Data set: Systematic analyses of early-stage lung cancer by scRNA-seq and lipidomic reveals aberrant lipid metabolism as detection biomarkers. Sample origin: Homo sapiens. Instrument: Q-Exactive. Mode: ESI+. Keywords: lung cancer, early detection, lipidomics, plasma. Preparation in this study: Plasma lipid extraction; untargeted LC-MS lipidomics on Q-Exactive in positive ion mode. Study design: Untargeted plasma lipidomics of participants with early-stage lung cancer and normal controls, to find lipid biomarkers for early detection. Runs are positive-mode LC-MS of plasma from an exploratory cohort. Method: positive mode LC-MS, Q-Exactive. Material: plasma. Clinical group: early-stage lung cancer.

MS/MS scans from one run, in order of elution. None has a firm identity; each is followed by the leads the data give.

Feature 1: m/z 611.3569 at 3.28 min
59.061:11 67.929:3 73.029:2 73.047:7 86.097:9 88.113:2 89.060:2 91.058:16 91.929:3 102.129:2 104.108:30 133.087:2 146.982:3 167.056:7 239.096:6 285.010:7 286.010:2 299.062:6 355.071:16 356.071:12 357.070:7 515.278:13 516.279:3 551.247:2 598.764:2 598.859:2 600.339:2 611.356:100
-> Low-mass fragments fit 104.108 C5H14NO+, 102.129 C6H16N+, 89.060 C4H9O2+, 88.113 C5H14N+, 86.097 C5H12N+, 73.029 C3H5O2+, 59.061 C2H7N2+. Commonly read as 104.108 (choline), 86.097 (leucine or isoleucine immonium), though other structures fit.

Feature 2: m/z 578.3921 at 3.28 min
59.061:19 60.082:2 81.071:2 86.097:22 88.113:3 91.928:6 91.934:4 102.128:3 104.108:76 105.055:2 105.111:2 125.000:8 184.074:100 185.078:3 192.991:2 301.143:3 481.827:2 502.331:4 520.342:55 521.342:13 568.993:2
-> Low-mass fragments fit 104.108 C5H14NO+, 86.097 C5H12N+, 59.061 C2H7N2+. Commonly read as 104.108 (choline), though other structures fit.

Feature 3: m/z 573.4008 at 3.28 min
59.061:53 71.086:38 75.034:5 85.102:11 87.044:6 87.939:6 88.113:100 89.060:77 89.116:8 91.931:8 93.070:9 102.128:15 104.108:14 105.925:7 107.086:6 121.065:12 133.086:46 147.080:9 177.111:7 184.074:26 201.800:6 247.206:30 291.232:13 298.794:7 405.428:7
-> Ion formula probably C31H57O9+.
Assigned peaks: 71.086 C5H11+; 85.102 C6H13+; 87.044 C4H7O2+; 93.070 C7H9+; 107.086 C8H11+; 121.065 C8H9O+; 147.080 C10H11O+; 247.206 C17H27O+; 291.232 C19H31O2+

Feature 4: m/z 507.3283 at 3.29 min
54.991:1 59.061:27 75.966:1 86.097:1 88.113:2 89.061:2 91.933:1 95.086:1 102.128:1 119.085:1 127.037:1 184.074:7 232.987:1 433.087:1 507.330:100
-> The ion is C27H48NaO7+. Another ion of the same compound would help confirm this.

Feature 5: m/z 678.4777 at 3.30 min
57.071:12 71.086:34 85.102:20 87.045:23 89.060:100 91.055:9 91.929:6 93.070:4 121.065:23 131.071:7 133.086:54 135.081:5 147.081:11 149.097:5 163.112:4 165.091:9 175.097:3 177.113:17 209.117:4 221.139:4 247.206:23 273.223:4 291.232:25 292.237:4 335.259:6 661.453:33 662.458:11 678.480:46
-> Tentatively CC(C)CCCCCCc1ccc(OCCOCCOCCOCCOCCOCCOCCOCCOCCOCCO)cc1 or a related isomer (C35H64O11, [M+NH4]+). Likely class: Phenol ethers.
Assigned peaks: 57.071 C4H9+; 71.086 C5H11+; 85.102 C6H13+; 87.045 C4H7O2+; 89.060 C4H9O2+; 91.055 C7H7+; 93.070 C7H9+; 121.065 C8H9O+; 131.071 C6H11O3+; 133.086 C6H13O3+; 135.081 C9H11O+; 147.081 C10H11O+; 149.097 C10H13O+; 163.112 C11H15O+; 165.091 C10H13O2+; 177.113 C8H17O4+; 209.117 C12H17O3+; 221.139 C10H21O5+; 247.206 C17H27O+; 291.232 C19H31O2+; 335.259 C21H35O3+; 661.453 C35H65O11+ (NH3 lost); 678.480 C35H68NO11+ (precursor)
Structure candidates for C35H64O11 [M+NH4]+, most likely first: CCCCCCCCCc1ccc(OCCOCCOCCOCCOCCOCCOCCOCCOCCOCCO)cc1, p=0.29; CCCCCCC(C)(C)c1ccc(OCCOCCOCCOCCOCCOCCOCCOCCOCCOCCO)cc1, p=0.14; CC(C)C(C)CC(C)(C)c1ccc(OCCOCCOCCOCCOCCOCCOCCOCCOCCOCCO)cc1, p=0.06; CC(C)CCCCCCc1ccc(OCCOCCOCCOCCOCCOCCOCCOCCOCCOCCO)cc1, p=0.03; other, p=0.48

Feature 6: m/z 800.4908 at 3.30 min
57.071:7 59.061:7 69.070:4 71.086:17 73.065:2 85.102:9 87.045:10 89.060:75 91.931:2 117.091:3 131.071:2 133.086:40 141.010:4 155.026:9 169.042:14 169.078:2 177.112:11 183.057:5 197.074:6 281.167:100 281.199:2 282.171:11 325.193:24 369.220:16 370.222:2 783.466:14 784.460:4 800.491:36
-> Neutral losses: NH3 to 783.466. Low-mass fragments fit 89.060 C4H9O2+, 87.045 C4H7O2+, 85.102 C6H13+, 71.086 C5H11+, 59.061 C2H7N2+, 57.071 C4H9+. Commonly read as 89.060 (polyethylene glycol unit), though other structures fit.

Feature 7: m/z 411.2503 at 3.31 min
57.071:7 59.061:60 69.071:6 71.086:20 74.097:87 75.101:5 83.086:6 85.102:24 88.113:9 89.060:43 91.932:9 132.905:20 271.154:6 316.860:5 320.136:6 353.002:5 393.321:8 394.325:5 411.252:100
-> The ion is C21H40KO5+. Another ion of the same compound would help confirm this.

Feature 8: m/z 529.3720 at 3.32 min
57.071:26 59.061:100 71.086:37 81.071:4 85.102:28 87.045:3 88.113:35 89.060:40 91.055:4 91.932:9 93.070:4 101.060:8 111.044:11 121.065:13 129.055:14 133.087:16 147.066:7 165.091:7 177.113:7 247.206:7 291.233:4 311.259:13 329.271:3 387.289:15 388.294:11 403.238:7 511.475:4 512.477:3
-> Ion formula probably C29H53O8+.
Assigned peaks: 57.071 C4H9+; 71.086 C5H11+; 85.102 C6H13+; 101.060 C5H9O2+; 111.044 C6H7O2+; 121.065 C8H9O+; 129.055 C6H9O3+; 147.066 C6H11O4+; 165.091 C10H13O2+; 247.206 C17H27O+; 311.259 C19H35O3+

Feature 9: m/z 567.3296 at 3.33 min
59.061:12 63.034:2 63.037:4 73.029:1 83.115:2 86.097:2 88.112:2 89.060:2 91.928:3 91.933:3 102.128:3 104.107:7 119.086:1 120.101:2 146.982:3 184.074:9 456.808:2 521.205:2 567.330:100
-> Low-mass fragments fit 119.086 C9H11+, 104.107 C5H14NO+, 102.128 C6H16N+, 89.060 C4H9O2+, 88.112 C5H14N+, 86.097 C5H12N+, 73.029 C3H5O2+, 59.061 C2H7N2+. Commonly read as 104.107 (choline), 89.060 (polyethylene glycol unit), though other structures fit.

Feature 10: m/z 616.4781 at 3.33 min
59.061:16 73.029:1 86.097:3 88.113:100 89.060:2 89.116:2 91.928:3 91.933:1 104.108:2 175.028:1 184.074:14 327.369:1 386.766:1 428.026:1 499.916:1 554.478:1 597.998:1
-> Low-mass fragments fit 88.113 C5H14N+, 59.061 C2H7N2+.

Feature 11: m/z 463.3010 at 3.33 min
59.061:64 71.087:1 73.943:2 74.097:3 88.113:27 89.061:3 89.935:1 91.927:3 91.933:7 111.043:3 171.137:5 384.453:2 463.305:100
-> The ion is C25H44NaO6+. Another ion of the same compound would help confirm this.

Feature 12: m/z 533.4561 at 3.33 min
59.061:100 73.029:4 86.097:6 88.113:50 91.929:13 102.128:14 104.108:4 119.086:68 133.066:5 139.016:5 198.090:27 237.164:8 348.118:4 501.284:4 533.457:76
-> Ion formula probably C32H62NaO4+. Another ion of the same compound would help confirm this. Some main peaks are unassigned, so the spectrum may be mixed.

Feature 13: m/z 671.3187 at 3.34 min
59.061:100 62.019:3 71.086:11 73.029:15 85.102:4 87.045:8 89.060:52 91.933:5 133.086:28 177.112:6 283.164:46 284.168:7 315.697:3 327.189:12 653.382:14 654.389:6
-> Low-mass fragments fit 89.060 C4H9O2+, 87.045 C4H7O2+, 73.029 C3H5O2+, 71.086 C5H11+, 59.061 C2H7N2+. Commonly read as 89.060 (polyethylene glycol unit), though other structures fit.

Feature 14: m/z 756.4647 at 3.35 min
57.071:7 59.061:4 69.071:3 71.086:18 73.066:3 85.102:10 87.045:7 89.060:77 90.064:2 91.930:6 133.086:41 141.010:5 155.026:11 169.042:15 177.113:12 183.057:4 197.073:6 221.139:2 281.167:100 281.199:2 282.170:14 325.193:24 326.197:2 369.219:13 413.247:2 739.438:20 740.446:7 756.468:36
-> Neutral losses: NH3 to 739.438. Low-mass fragments fit 89.060 C4H9O2+, 87.045 C4H7O2+, 85.102 C6H13+, 71.086 C5H11+, 57.071 C4H9+. Commonly read as 89.060 (polyethylene glycol unit), though other structures fit. Formula candidates: C36H71NO13P+, score 0.13.

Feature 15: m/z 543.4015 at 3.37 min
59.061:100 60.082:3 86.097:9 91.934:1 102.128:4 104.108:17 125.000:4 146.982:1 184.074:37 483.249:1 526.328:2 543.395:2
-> Low-mass fragments fit 104.108 C5H14NO+, 86.097 C5H12N+, 59.061 C2H7N2+. Commonly read as 104.108 (choline), though other structures fit.
